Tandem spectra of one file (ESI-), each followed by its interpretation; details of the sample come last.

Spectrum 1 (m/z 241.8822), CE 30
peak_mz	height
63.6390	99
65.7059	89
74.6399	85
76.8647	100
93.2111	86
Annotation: Reads as inorganic or metal-containing ion. This scan alone may not settle the call. Estimated probability 0.78. Elutes at 480 s.

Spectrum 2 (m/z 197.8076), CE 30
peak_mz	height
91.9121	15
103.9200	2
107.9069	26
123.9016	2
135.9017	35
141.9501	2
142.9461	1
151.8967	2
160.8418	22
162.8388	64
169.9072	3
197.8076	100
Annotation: Reads as inorganic or metal-containing ion. Estimated probability 0.80. Elutes at 479 s.

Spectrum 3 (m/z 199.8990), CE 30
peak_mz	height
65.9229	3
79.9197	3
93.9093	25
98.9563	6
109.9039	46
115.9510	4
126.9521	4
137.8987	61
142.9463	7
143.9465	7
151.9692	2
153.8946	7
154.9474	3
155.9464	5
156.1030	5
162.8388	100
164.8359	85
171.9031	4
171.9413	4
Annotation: Reads as inorganic or metal-containing ion. Estimated probability 0.80. The spectrum may be mixed. Elutes at 477 s.

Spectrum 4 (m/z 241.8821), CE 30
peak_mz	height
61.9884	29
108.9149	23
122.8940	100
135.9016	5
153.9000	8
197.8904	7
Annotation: Reads as inorganic or metal-containing ion. Estimated probability 0.80. Elutes at 475 s.

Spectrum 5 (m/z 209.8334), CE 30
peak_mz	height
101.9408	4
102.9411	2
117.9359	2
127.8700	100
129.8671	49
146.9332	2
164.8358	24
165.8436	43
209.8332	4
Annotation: Reads as inorganic or metal-containing ion. Estimated probability 0.80. Elutes at 475 s.

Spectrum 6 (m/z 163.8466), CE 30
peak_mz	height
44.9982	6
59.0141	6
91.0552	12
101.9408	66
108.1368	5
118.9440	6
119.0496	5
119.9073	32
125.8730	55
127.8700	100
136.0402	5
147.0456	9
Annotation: Reads as inorganic or metal-containing ion. Estimated probability 0.80. The spectrum may be mixed. Elutes at 474 s.

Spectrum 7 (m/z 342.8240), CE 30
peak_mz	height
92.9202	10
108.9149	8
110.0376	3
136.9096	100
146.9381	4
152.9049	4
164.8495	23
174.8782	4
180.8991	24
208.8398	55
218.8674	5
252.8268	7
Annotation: Reads as inorganic or metal-containing ion. Estimated probability 0.80. Elutes at 476 s.

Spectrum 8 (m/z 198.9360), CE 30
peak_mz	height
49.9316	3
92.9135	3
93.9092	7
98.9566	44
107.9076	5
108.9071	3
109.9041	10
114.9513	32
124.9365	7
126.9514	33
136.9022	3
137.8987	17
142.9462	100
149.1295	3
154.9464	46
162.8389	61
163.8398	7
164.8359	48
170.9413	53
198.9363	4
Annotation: Reads as inorganic or metal-containing ion. Estimated probability 0.80. Elutes at 478 s.

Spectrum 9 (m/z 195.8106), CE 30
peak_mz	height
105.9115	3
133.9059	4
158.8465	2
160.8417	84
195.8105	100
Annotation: Reads as inorganic or metal-containing ion. Estimated probability 0.65. Elutes at 478 s.

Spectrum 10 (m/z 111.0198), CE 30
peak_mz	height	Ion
41.9985	32	CNO- (C3H3NO lost)
71.8999	2
75.9772	2
111.0198	100	precursor
Annotation: Ion C4H3N2O2-, likely [M-H]- of C4H4N2O2; structure open. Estimated probability 0.84. Elutes at 474 s.
Ranked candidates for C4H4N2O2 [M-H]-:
- Uracil, O=c1cc[nH]c(=O)[nH]1 (0.41)
- something else (0.59)

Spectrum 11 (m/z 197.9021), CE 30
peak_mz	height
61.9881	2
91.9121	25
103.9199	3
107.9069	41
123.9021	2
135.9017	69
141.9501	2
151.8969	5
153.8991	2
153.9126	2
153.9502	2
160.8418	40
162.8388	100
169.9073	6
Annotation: Reads as inorganic or metal-containing ion. Estimated probability 0.80. The spectrum may be mixed. Elutes at 478 s.

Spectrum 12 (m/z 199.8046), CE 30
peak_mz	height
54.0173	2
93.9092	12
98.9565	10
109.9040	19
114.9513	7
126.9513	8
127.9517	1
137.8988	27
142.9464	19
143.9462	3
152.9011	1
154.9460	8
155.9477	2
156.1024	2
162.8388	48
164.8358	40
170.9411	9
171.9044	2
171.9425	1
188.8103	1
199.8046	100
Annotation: Reads as inorganic or metal-containing ion. Estimated probability 0.80. Elutes at 478 s.

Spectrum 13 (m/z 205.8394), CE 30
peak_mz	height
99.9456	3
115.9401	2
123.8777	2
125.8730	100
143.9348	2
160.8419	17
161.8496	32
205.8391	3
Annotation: Reads as inorganic or metal-containing ion. Estimated probability 0.80. Elutes at 473 s.

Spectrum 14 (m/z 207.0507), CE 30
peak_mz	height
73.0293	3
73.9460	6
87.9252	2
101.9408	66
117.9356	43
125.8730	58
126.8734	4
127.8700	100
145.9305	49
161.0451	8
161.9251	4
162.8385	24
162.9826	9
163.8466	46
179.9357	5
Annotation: Ion formula C7H11O7-; adduct and structure open. Some main peaks are unassigned, so the spectrum may be mixed. The spectrum may be mixed. Elutes at 474 s.

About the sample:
Species: Mus musculus
MS platform: Thermo Orbitrap Exploris 120
This injection: dose: 0 mg/kg; strain: C57BL/6J; treatment: saline control (gavage); extract: 80% methanol-water; material: ileal contents; time: 8 weeks
Project: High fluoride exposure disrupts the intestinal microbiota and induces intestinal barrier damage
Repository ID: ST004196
